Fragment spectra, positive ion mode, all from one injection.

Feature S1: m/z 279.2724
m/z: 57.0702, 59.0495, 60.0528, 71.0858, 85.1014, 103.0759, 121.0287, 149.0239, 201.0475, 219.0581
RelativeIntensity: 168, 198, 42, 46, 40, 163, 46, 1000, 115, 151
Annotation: Composition C15H36NO3+; not identified further. The selected precursor is its M+1 isotope peak. The spectrum may be mixed. tR 597 s. Collision energy 35.

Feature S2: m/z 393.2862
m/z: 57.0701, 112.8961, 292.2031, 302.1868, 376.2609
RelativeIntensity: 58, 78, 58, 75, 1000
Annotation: [M+NH4]+ of C21H33N3O3; a weak lead is CC(C)(C)C(=O)Nc1cc(NC(=O)C(C)(C)C)cc(NC(=O)C(C)(C)C)c1 or something close to it. Class: Benzene and substituted derivatives. (p = 0.51). tR 599 s. Collision energy 35.
Ranked candidates for C21H33N3O3 [M+NH4]+: CC(C)(C)C(=O)Nc1cc(NC(=O)C(C)(C)C)cc(NC(=O)C(C)(C)C)c1, p=0.43 | none of these, p=0.57
Peak assignments: 57.0701 C4H9+ | 292.2031 C16H26N3O2+ | 376.2609 C21H34N3O3+ (NH3 lost)

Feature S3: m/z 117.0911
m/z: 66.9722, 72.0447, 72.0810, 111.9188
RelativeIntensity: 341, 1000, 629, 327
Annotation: Likely formula C6H12O2 ([M+H]+, ion C6H13O2+). Much of the strong signal is not assigned to this ion. tR 599 s. Collision energy 35.

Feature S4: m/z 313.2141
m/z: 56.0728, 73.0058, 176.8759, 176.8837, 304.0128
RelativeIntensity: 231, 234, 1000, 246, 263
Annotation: Composition C16H34KO3+; not identified further. This ion alone may not settle the call. Much of the strong signal is not assigned to this ion. tR 600 s. Collision energy 35.

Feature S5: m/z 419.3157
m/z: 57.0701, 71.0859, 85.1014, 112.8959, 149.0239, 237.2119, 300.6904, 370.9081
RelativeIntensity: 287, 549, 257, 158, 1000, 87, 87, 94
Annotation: Ranked ion formulas (unconfirmed): C26H43O4+ (score 0.81, explains 68%). Under C26H43O4+: assigned ions: 149.0239 C8H5O3+, 85.1014 C6H13+, 71.0859 C5H11+, 57.0701 C4H9+. tR 599 s. Collision energy 35.

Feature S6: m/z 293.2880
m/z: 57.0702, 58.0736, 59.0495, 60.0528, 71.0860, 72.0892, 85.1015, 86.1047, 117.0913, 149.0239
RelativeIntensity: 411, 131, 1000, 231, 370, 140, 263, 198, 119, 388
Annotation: Likely formula C16H34O3 ([M+NH4]+, ion C16H38NO3+). The selected precursor is its M+1 isotope peak. (p = 0.89). tR 600 s. Collision energy 35.

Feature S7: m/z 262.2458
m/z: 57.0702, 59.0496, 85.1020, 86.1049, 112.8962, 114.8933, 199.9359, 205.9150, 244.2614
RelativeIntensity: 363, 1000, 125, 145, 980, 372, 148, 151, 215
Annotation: Composition C15H33O3+; not identified further. The selected precursor is its M+1 isotope peak. tR 599 s. Collision energy 35.

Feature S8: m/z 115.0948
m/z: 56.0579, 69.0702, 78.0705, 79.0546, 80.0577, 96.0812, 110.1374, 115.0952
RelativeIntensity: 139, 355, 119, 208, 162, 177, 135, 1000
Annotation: Tentatively Caprolactam, OC1=NCCCCC1 (C6H11NO, [M+H]+). The selected precursor is its M+1 isotope peak. (p = 0.68) The spectrum may be mixed. tR 597 s. Collision energy 35.

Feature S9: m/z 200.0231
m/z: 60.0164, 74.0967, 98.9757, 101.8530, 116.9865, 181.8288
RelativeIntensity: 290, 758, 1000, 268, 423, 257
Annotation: Reads as inorganic or metal-containing ion. (p = 0.80). tR 597 s. Collision energy 35.

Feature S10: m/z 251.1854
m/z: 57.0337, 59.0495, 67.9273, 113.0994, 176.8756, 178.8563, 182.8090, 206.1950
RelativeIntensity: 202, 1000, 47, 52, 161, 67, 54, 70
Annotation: Tentatively Tetrapropylene glycol, CC(O)COC(C)COC(C)COC(C)CO (C12H26O5, [M+H]+). A better scan would help confirm this. (p = 0.59). tR 599 s. Collision energy 35.
Ranked candidates for C12H26O5 [M+H]+: Tetrapropylene glycol, CC(O)COC(C)COC(C)COC(C)CO, p=0.59 | CC(O)COC(C)COCC(C)OCC(C)O, p=0.04 | none of these, p=0.37
Peak assignments: 57.0337 C3H5O+ | 59.0495 C3H7O+

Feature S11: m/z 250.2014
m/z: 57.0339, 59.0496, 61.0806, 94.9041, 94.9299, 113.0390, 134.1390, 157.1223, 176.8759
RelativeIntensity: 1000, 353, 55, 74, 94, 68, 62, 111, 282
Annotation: Tentative composition C12H28NO4+. (p = 0.67). tR 600 s. Collision energy 35.
Ranked candidates for C12H24O4 [M+NH4]+: C=CCOCC(C)OCC(C)OCC(C)O, p=0.31 | 2-[2-(2-prop-2-enoxypropoxy)propoxy]propan-1-ol, C=CCOC(C)COC(C)COC(C)CO, p=0.05 | none of these, p=0.64
Peak assignments: 57.0339 C3H5O+ | 59.0496 C3H7O+ | 157.1223 C9H17O2+ (C3H11NO2 lost)

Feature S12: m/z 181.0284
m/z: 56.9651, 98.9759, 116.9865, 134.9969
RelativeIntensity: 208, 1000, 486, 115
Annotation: Reads as inorganic or metal-containing ion. (p = 0.80). tR 597 s. Collision energy 35.

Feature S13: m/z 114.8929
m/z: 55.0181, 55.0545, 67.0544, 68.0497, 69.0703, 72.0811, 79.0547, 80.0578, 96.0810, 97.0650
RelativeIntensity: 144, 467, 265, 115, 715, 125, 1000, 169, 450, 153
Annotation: Unassigned. The spectrum may be mixed. tR 600 s. Collision energy 35.

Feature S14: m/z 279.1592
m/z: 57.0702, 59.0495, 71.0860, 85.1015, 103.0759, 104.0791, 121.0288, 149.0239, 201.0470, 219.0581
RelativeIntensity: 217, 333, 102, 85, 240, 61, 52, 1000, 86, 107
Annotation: Ranked ion formulas (unconfirmed): C16H23O4+ (score 0.88, explains 71%). The first would be C16H22O4 as [M+H]+. Under C16H23O4+: assigned ions: 149.0239 C8H5O3+, 121.0288 C7H5O2+, 103.0759 C5H11O2+, 85.1015 C6H13+, 71.0860 C5H11+, 59.0495 C3H7O+, 57.0702 C4H9+. The spectrum may be mixed. tR 599 s. Collision energy 35.

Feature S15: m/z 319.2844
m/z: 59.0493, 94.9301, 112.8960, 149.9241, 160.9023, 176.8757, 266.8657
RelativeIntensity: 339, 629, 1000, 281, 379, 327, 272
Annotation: Tentative composition C18H39O4+. This ion alone may not settle the call. Much of the strong signal is not assigned to this ion. tR 597 s. Collision energy 35.

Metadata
Species: Vibrio cholerae
Acquired on: Thermo Fusion Orbitrap
Material: bacterial cells
Method: hilic pos
Strain: N16961 background
Run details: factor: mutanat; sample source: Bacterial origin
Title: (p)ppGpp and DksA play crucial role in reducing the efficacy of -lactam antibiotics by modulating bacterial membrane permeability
